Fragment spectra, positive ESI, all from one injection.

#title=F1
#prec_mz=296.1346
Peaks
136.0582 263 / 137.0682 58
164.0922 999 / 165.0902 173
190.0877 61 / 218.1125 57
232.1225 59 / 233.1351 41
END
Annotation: Precursor loses C5H8O4 to 164.0922. No confident formula. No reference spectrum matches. Retention 0.8 min.

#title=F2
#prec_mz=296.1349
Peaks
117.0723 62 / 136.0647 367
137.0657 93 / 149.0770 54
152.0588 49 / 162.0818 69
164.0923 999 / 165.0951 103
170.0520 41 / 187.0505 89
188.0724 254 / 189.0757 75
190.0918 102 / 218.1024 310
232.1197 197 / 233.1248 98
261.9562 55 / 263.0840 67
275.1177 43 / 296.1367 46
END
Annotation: Precursor loses CH2O2 + H2O to 232.1197, C5H8O4 to 164.0923. No confident formula. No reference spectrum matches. Retention 0.9 min.

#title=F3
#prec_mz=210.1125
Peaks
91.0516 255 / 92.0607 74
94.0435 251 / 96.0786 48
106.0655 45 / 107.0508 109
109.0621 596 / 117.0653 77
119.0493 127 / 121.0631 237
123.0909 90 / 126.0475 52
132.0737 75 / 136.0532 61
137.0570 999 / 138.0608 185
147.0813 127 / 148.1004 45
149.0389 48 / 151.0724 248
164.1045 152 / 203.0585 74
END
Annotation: Precursor loses CH2O2 to 164.1045, C3H9NO2 to 119.0493. Fragment formulas: 121.0631 C8H9O+, 119.0493 C8H7O+. Ion formula probably C11H16NO3+. Much of the strong signal is not assigned to this ion. Retention 1.2 min.

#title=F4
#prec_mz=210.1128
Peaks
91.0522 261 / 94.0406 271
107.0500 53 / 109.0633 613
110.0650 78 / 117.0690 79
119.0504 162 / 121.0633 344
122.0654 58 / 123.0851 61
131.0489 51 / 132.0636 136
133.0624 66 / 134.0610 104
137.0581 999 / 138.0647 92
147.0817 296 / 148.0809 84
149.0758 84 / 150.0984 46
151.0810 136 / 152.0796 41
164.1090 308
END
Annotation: Precursor loses C6H6 to 132.0636. Main product ions: 164.1090 C10H14NO+, 137.0581 C8H9O2+, 121.0633 C8H9O+, 109.0633 C7H9O+. Likely formula C11H15NO3 ([M+H]+, ion C11H16NO3+). (p = 0.77). Retention 1.2 min.
Ranked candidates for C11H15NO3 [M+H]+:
- 2-amino-3-(4-methoxyphenyl)-2-methylpropanoic acid, COc1ccc(CC(C)(N)C(=O)O)cc1 14%
- none of these 86%

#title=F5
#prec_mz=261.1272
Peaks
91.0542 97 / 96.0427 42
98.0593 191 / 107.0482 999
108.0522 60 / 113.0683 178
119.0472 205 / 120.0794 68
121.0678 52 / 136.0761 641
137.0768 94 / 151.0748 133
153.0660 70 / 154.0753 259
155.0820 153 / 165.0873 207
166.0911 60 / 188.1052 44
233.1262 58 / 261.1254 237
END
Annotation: Fragments: 155.0820 C7H11N2O2+, 136.0761 C8H10NO+, 107.0482 C7H7O+, 98.0593 C5H8NO+. Likely cyclo(tyrosyl-prolyl), O=C1NC(Cc2ccc(O)cc2)C(=O)N2CCCC12 or a close isomer (C14H16N2O3, [M+H]+). (p = 0.89). Retention 1.5 min.
Ranked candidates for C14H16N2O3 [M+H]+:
- cyclo(tyrosyl-prolyl), O=C1NC(Cc2ccc(O)cc2)C(=O)N2CCCC12 89%
- none of these 11%

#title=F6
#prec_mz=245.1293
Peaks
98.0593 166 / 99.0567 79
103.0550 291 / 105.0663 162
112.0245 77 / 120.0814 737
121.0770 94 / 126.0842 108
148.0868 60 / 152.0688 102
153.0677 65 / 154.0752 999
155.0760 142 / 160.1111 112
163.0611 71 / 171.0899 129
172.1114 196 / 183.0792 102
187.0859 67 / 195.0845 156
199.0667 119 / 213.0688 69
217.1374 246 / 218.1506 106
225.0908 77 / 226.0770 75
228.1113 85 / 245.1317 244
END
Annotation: Fragments: 172.1114 C12H14N+, 120.0814 C8H10N+, 103.0550 C8H7+, 98.0593 C5H8NO+. Likely formula C14H16N2O2 ([M+H]+, ion C14H17N2O2+). (p = 0.74). Retention 1.9 min.
Ranked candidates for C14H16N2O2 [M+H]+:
- cyclo(L-Phe-D-Pro), O=C1NC(Cc2ccccc2)C(=O)N2CCCC12 22%
- none of these 78%

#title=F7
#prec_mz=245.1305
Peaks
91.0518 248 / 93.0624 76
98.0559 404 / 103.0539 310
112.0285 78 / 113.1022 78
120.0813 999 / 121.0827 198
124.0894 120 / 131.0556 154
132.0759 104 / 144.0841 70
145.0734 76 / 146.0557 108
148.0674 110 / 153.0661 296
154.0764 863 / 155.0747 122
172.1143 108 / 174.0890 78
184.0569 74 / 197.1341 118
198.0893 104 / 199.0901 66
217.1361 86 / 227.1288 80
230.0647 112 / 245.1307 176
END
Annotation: Peaks explained: 198.0893 C13H12NO+, 172.1143 C12H14N+, 153.0661 C7H9N2O2+, 120.0813 C8H10N+, 103.0539 C8H7+, 91.0518 C2H7N2O2+. Likely formula C14H16N2O2 ([M+H]+, ion C14H17N2O2+). Likely class: Carboxylic acids and derivatives. (p = 0.90). Retention 2.3 min.
Ranked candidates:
- cyclo(L-Phe-D-Pro), O=C1NC(Cc2ccccc2)C(=O)N2CCCC12 as [M+H]+ 36%
- Prolylyphenylalanine, O=C(O)C(Cc1ccccc1)NC(=O)C1CCCN1 as [M+H-H2O]+ 4%
- none of these 60%

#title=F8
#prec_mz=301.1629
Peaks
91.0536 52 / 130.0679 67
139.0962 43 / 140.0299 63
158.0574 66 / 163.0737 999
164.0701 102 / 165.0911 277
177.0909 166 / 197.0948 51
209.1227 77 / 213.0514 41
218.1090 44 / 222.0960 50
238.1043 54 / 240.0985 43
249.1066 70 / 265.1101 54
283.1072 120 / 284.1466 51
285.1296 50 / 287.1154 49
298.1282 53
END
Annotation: Likely formula C11H20N6O4 ([M+H]+, ion C11H21N6O4+). This scan alone may not settle the call. (p = 0.84). Retention 2.3 min.
Ranked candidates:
- COCNc1nc(N(CO)COC)nc(N(CO)COC)n1 as [M+H-H2O]+ 15%
- COCNc1nc(NC(C)=O)nc(N(COC)COC)n1 as [M+H]+ 6%
- COCN(CO)c1nc(NCO)nc(N(COC)COC)n1 as [M+H-H2O]+ 5%
- COCNc1nc(N(C)COC)nc(N(C=O)COC)n1 as [M+H]+ 3%
- none of these 71%

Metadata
Study organism: Actinomyces
Acquired on: micrOTOF-Q II
Data set: Marine Actinos including LomC and Lym standards
Tags: marine actinomycetes, antibiotics, microbial coculture
